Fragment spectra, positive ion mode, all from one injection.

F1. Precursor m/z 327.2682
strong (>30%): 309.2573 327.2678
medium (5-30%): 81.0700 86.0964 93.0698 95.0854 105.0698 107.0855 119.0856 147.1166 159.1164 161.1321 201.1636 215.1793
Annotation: Losses from the precursor: H2O to 309.2573. Small ions: 161.1321 C12H17+, 159.1164 C12H15+, 147.1166 C11H15+, 119.0856 C9H11+, 107.0855 C8H11+, 105.0698 C8H9+, 95.0854 C7H11+, 93.0698 C7H9+, 86.0964 C5H12N+, 81.0700 C6H9+. No confident formula. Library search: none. Retention 309 s.

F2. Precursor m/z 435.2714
strong (>30%): 399.3256 417.3359 435.2724 [C23H40NaO6+ precursor]
medium (5-30%): 81.0700 [C6H9+] 93.0698 [C7H9+] 95.0855 [C7H11+] 105.0699 [C8H9+] 107.0855 [C8H11+] 109.1011 [C8H13+] 119.0854 [C9H11+] 145.1010 [C11H13+] 159.1168 [C12H15+] 375.2500 [C21H36NaO4+] 381.3153
Annotation: Best ion formula, uncertain: C23H40NaO6+. Another ion of the same compound would help confirm this. Retention 310 s.

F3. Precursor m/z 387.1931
strong (>30%): 70.0654 [C4H8N+] 115.0865 [C5H11N2O+]
medium (5-30%): 83.0492 [C5H7O+] 116.0705 [C5H10NO2+] 175.0153 331.1302 351.3004 369.3114
weak (<5%): 71.0494 [C4H7O+] 387.1927 [C21H27N2O5+ precursor]
Annotation: Best ion formula, uncertain: C21H27N2O5+. This scan alone may not settle the call. Retention 311 s.

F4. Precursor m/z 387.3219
strong (>30%): 70.0654 [C4H8N+] 115.0866 [C5H11N2O+]
medium (5-30%): 116.0705 [C5H10NO2+] 175.0154 331.1302 351.3008 [C21H39N2O2+] 369.3112 [C21H41N2O3+] 387.3239 [C21H43N2O4+ precursor]
Annotation: Likely 3-hydroxyhexadecanoyl ornithine, CCCCCCCCCCCCCC(O)CC(=O)NC(CCCN)C(=O)O or a close isomer (C21H42N2O4, [M+H]+). Class: Carboxylic acids and derivatives. Retention 312 s.
Structure candidates for C21H42N2O4 [M+H]+, most likely first: 3-hydroxyhexadecanoyl ornithine, CCCCCCCCCCCCCC(O)CC(=O)NC(CCCN)C(=O)O 28%; other 72%

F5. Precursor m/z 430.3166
strong (>30%): 71.0858 [C5H11+] 81.0336 [C5H5O+] 99.0805 [C6H11O+] 121.1012 201.1635 [C15H21+] 219.1743 [C15H23O+] 317.2474 [C21H33O2+]
medium (5-30%): 79.0543 [C6H7+] 81.0701 [C6H9+] 93.0699 [C7H9+] 95.0855 [C7H11+] 107.0855 [C8H11+] 131.0853 [C10H11+] 185.1325 [C14H17+]
Annotation: Likely formula C23H40O6 ([M+NH4]+, ion C23H44NO6+). Retention 313 s.

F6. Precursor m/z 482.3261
strong (>30%): 145.1011 [C11H13+] 309.2576 [C23H33+] 355.2628 [C24H35O2+] 482.3254 [C30H44NO4+ precursor]
medium (5-30%): 81.0701 [C6H9+] 107.0855 [C8H11+] 109.1013 [C8H13+] 110.0600 [C6H8NO+] 147.1168 [C11H15+] 149.1325 [C11H17+] 159.1165 [C12H15+] 199.1479 [C15H19+] 337.2529 [C24H33O+] 373.2744 [C24H37O3+]
Annotation: Likely formula C30H43NO4 ([M+H]+, ion C30H44NO4+). Class: Steroids and steroid derivatives. Retention 315 s.
Structure candidates for C30H43NO4 [M+H]+, most likely first: CC(CCC(=O)Nc1ccccc1O)C1CCC2C3CCC4CC(O)CCC4(C)C3CC(=O)C12C (in silico) 7%; CC(CCC(=O)Nc1ccc(O)cc1)C1CCC2C3CCC4CC(O)CCC4(C)C3CC(=O)C12C (in silico) 6%; other 87%

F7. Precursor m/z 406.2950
strong (>30%): 147.1167 [C11H15+] 325.2523 [C23H33O+] 371.2579 [C24H35O3+]
medium (5-30%): 105.0697 [C8H9+] 145.1011 [C11H13+] 159.1166 [C12H15+] 161.1326 [C12H17+] 199.1478 [C15H19+] 211.1474 [C16H19+] 213.1639 [C16H21+] 307.2416 [C23H31+] 335.2372 [C24H31O+] 353.2474 [C24H33O2+] 389.2680 [C24H37O4+]
Annotation: Tentatively 3,12-Diketocholanic acid, CC(CCC(=O)O)C1CCC2C3CCC4CC(=O)CCC4(C)C3CC(=O)C12C or a related isomer (C24H36O4, [M+NH4]+). Class: Steroids and steroid derivatives. Retention 317 s.
Structure candidates for C24H36O4 [M+NH4]+, most likely first: 3,12-Diketocholanic acid, CC(CCC(=O)O)C1CCC2C3CCC4CC(=O)CCC4(C)C3CC(=O)C12C 27%; 3,7-Diketocholanic acid, CC(CCC(=O)O)C1CCC2C3C(=O)CC4CC(=O)CCC4(C)C3CCC12C 7%; other 66%

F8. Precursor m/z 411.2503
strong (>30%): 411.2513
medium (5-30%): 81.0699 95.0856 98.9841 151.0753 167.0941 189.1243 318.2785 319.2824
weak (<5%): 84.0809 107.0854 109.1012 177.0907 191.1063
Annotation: Small ions: 109.1012 C8H13+, 107.0854 C8H11+, 95.0856 C7H11+, 84.0809 C5H10N+, 81.0699 C6H9+. No confident formula. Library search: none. Retention 318 s.

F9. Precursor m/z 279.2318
strong (>30%): 81.0700 [C6H9+] 95.0855 [C7H11+] 109.1012 [C8H13+] 279.2320 [C18H31O2+ precursor]
medium (5-30%): 71.0858 [C5H11+] 85.1012 [C6H13+] 93.0698 [C7H9+] 99.0804 [C6H11O+] 107.0855 [C8H11+] 113.0960 [C7H13O+] 123.1167 133.1010 147.1168 [C11H15+] 261.2206 [C18H29O+]
Annotation: Likely the lipid FA 18:3 (C18H30O2, [M+H]+). Retention 320 s.

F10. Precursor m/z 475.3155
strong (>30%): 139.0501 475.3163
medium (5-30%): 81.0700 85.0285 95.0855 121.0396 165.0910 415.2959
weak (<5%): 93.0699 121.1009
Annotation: Small ions: 165.0910 C10H13O2+, 139.0501 C6H7N2O2+, 95.0855 C7H11+, 85.0285 C4H5O2+, 81.0700 C6H9+. Candidate ion formulas, none certain: C27H43N2O5+ (100% of fragment height). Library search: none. Retention 325 s.

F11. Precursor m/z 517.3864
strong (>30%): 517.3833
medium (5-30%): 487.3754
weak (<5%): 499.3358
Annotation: Losses from the precursor: CH2O to 487.3754. Candidate ion formulas, none certain: C30H54NaO5+ (63% of fragment height). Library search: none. Retention 333 s.

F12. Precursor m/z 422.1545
strong (>30%): 270.1399 [C16H17FN3+] 422.1542 [C20H25FN3O4S+ precursor]
medium (5-30%): 242.1087 [C14H13FN3+] 256.1243 [C15H15FN3+] 284.1556 [C17H19FN3+] 342.1608 [C19H21FN3O2+] 344.1766 [C19H23FN3O2+]
weak (<5%): 255.1167
Annotation: Tentatively CC(C)c1nc(N(C)S(C)(=O)=O)nc(-c2ccc(F)cc2)c1C=CC1OCCO1 or a related isomer (C20H24FN3O4S, [M+H]+). Retention 341 s.

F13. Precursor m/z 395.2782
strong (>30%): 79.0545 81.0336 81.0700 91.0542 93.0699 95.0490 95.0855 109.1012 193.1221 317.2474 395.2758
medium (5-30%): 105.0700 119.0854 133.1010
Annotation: Small ions: 119.0854 C9H11+, 109.1012 C8H13+, 105.0700 C8H9+, 95.0855 C7H11+, 95.0490 C6H7O+, 93.0699 C7H9+, 91.0542 C7H7+, 81.0700 C6H9+, 81.0336 C5H5O+, 79.0545 C6H7+. Candidate ion formulas, none certain: C23H39O5+ (96% of fragment height). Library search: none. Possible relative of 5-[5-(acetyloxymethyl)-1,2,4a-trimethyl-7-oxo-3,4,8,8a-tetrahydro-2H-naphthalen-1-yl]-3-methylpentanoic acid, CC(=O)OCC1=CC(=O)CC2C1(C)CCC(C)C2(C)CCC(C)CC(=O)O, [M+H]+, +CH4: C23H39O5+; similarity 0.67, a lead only. Retention 341 s.

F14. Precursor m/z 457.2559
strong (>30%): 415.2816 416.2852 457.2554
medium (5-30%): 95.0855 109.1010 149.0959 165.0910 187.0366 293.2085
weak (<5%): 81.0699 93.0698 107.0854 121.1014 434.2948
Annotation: Small ions: 165.0910 C10H13O2+, 149.0959 C10H13O+, 109.1010 C8H13+, 95.0855 C7H11+, 81.0699 C6H9+. No confident formula. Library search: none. Retention 343 s.

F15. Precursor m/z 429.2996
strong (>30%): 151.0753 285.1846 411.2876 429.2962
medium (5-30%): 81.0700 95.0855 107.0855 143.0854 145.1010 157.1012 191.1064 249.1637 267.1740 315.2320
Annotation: Losses from the precursor: H2O to 411.2876. Small ions: 157.1012 C12H13+, 145.1010 C11H13+, 143.0854 C11H11+, 107.0855 C8H11+, 95.0855 C7H11+, 81.0700 C6H9+. No confident formula. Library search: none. Retention 344 s.

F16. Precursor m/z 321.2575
strong (>30%): 321.2571 [C24H33+ precursor]
medium (5-30%): 81.0700 [C6H9+] 93.0699 [C7H9+] 95.0855 [C7H11+] 105.0698 [C8H9+] 107.0854 [C8H11+] 109.1011 [C8H13+] 119.0855 [C9H11+] 121.1011 145.1011 [C11H13+] 159.1167 [C12H15+] 173.1323 [C13H17+] 265.1951 [C20H25+] 279.2105 [C21H27+]
Annotation: Best ion formula, uncertain: C24H33+. Retention 345 s.

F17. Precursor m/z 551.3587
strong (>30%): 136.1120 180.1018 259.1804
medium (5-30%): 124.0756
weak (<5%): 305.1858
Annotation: Small ions: 136.1120 C9H14N+, 124.0756 C7H10NO+. Candidate ion formulas, none certain: C32H47N4O4+ (100% of fragment height). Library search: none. Retention 346 s.

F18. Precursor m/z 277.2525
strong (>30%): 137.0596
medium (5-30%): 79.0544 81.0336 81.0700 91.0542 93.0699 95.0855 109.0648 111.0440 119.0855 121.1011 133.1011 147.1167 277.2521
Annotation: Composition C19H33O+; not identified further. Retention 348 s.

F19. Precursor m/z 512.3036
strong (>30%): 126.0219 [C2H8NO3S+] 151.0752 [C9H11O2+]
medium (5-30%): 95.0856 [C7H11+] 123.0805 [C8H11O+] 137.1072 175.1118 [C12H15O+] 189.1271 [C13H17O+] 191.1063 [C12H15O2+] 205.1220 [C13H17O2+] 374.2355 [C19H36NO4S+] 387.2888 [C25H39O3+] 476.3709
weak (<5%): 108.0114 [C2H6NO2S+] 161.0958 [C11H13O+]
Annotation: Likely formula C27H45NO6S ([M+H]+, ion C27H46NO6S+). Retention 348 s.
Structure candidates for C27H45NO6S [M+H]+, most likely first: Cc1c(O)cc2c(c1C)OC(C)(CCCC(C)CCCC(C)CCC(=O)NCCS(=O)(=O)O)CC2 (in silico) 17%; other 83%

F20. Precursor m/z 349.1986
strong (>30%): 349.1984 [C18H30NaO5+ precursor]
medium (5-30%): 135.0801 [C9H11O+]
weak (<5%): 79.0543 [C6H7+] 81.0336 [C5H5O+] 81.0698 [C6H9+] 91.0540 [C7H7+] 93.0699 [C7H9+] 95.0854 [C7H11+] 107.0490 [C7H7O+] 107.0852 [C8H11+] 117.0698 [C9H9+] 119.0853 [C9H11+] 149.0955 [C10H13O+] 212.2366
Annotation: Best ion formula, uncertain: C18H30NaO5+. The call may need more than this one scan. Retention 349 s.

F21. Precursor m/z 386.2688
strong (>30%): 226.2527 386.2687 [C24H36NO3+ precursor]
medium (5-30%): 81.0700 [C6H9+] 93.0698 [C7H9+] 95.0855 [C7H11+] 107.0854 [C8H11+] 121.1010 135.1166 149.1324 [C11H17+] 166.0497 [C8H8NO3+] 174.0549 [C10H8NO2+] 192.0652 [C10H10NO3+] 233.2262 [C17H29+] 368.2580 [C24H34NO2+]
Annotation: Composition C24H36NO3+; not identified further. Retention 349 s.

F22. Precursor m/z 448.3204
strong (>30%): 110.0601 [C6H8NO+] 132.0114 339.2682 [C24H35O+] 448.3192 [C30H42NO2+ precursor]
medium (5-30%): 81.0699 [C6H9+] 93.0699 [C7H9+] 95.0853 [C7H11+] 105.0698 [C8H9+] 107.0855 [C8H11+] 109.1011 [C8H13+] 119.0856 [C9H11+] 133.1010 192.1009 [C11H14NO2+] 321.2570 [C24H33+]
Annotation: Likely formula C30H45NO4 ([M+H-2H2O]+, ion C30H42NO2+). Class: Steroids and steroid derivatives. Retention 350 s.

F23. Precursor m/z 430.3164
strong (>30%): 81.0336 [C5H5O+] 81.0700 [C6H9+] 93.0699 [C7H9+] 95.0855 [C7H11+] 121.0647 [C8H9O+] 195.1378 [C12H19O2+] 235.1692 [C15H23O2+]
medium (5-30%): 79.0544 [C6H7+] 91.0542 [C7H7+] 105.0699 [C8H9+] 107.0855 [C8H11+] 119.0854 [C9H11+] 131.0855 [C10H11+] 133.1011
Annotation: Best ion formula, uncertain: C23H44NO6+. Retention 353 s.

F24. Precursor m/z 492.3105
strong (>30%): 119.0855 [C9H11+] 133.1010 201.1636 [C15H21+] 215.1794 [C16H23+] 236.0916 [C12H14NO4+] 339.2678 [C24H35O+] 492.3106 [C31H42NO4+ precursor]
medium (5-30%): 93.0699 [C7H9+] 107.0855 [C8H11+] 121.1012 136.0392 [C7H6NO2+] 147.1168 [C11H15+] 159.1168 [C12H15+] 321.2572 [C24H33+]
Annotation: Likely formula C31H45NO6 ([M+H-2H2O]+, ion C31H42NO4+). Class: Steroids and steroid derivatives. Retention 354 s.
Structure candidates for C31H45NO6 [M+H-2H2O]+, most likely first: CC(CCC(=O)Nc1ccc(O)c(C(=O)O)c1)C1CCC2C3CCC4CC(O)CCC4(C)C3CC(O)C12C (in silico) 12%; CC(CCC(=O)Nc1ccc(O)c(C(=O)O)c1)C1CCC2C3C(O)CC4CC(O)CCC4(C)C3CCC12C 5%; other 83%

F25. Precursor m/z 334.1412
strong (>30%): 151.0752 [C9H11O2+] 334.1414 [C19H21NNaO3+ precursor]
medium (5-30%): 81.0335 [C5H5O+] 81.0699 [C6H9+] 95.0852 [C7H11+] 123.0805 [C8H11O+] 150.0672 [C9H10O2+•] 152.0825 164.0830 189.0907 [C12H13O2+] 191.1064 [C12H15O2+] 298.1927 316.2026
weak (<5%): 187.1114 [C13H15O+]
Annotation: Best ion formula, uncertain: C19H21NNaO3+. Another ion of the same compound would help confirm this. Retention 354 s.

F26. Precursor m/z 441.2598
strong (>30%): 98.9842 [H4O4P+] 155.0103 [C3H8O5P+]
medium (5-30%): 81.0700 [C6H9+] 83.0856 [C6H11+] 95.0855 [C7H11+] 97.1012 [C7H13+] 109.1012 [C8H13+] 119.0855 [C9H11+] 121.1012 149.1325 [C11H17+] 165.0911 [C10H13O2+] 173.0209 [C3H10O6P+] 177.1638 [C13H21+] 229.0471 [C6H14O7P+]
Annotation: Likely the lipid LPG O-14:1 (C20H41O8P, [M+H]+). Retention 354 s.

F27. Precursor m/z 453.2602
strong (>30%): 155.0103 [C3H8O5P+] 299.2580 [C18H35O3+]
medium (5-30%): 71.0858 [C5H11+] 81.0700 [C6H9+] 83.0492 [C5H7O+] 95.0855 [C7H11+] 98.9841 [H4O4P+] 107.0854 [C8H11+] 109.1012 [C8H13+] 119.0854 [C9H11+] 159.1166 [C12H15+] 161.1323 [C12H17+] 201.1635 [C15H21+] 435.2501 [C21H40O7P+]
Annotation: Best ion formula, uncertain: C21H42O8P+. Class: Glycerophospholipids. Retention 355 s.

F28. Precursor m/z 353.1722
strong (>30%): 79.0544 [C6H7+] 81.0700 [C6H9+] 93.0699 [C7H9+] 95.0855 [C7H11+] 107.0854 [C8H11+] 121.1011 135.1167 243.2106 261.2212 353.1721 [C20H26NaO4+ precursor]
medium (5-30%): 109.1011 [C8H13+] 131.0854 [C10H11+] 149.1324 [C11H17+] 163.1480 [C12H19+]
Annotation: Likely formula C20H26O4 ([M+Na]+, ion C20H26NaO4+). Retention 359 s.
Structure candidates for C20H26O4 [M+Na]+, most likely first: Carnosol, CC(C)c1cc2c(c(O)c1O)C13CCCC(C)(C)C1CC2OC3=O 10%; other 90%

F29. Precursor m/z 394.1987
strong (>30%): 353.1721 [C20H26NaO4+]
medium (5-30%): 307.1669 [C19H24NaO2+]
weak (<5%): 264.1685
Annotation: Best ion formula, uncertain: C22H29NNaO4+. Another ion of the same compound would help confirm this. Retention 361 s.

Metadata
Organisms in the study include: Homo sapiens, Solanum lycopersicum
Acquired on: Q Exactive
Study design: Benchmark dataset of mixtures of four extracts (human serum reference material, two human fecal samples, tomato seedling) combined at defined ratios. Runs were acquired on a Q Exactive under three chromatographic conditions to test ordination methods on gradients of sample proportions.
Sample metadata: extract: 70/30 methanol/water, SPE; method: C18 chromatography, positive mode, Q Exactive; material: human fecal extract; group: mixture percent fecal 1_fecal 2_tomato_serum: 100_0_0_0
Study: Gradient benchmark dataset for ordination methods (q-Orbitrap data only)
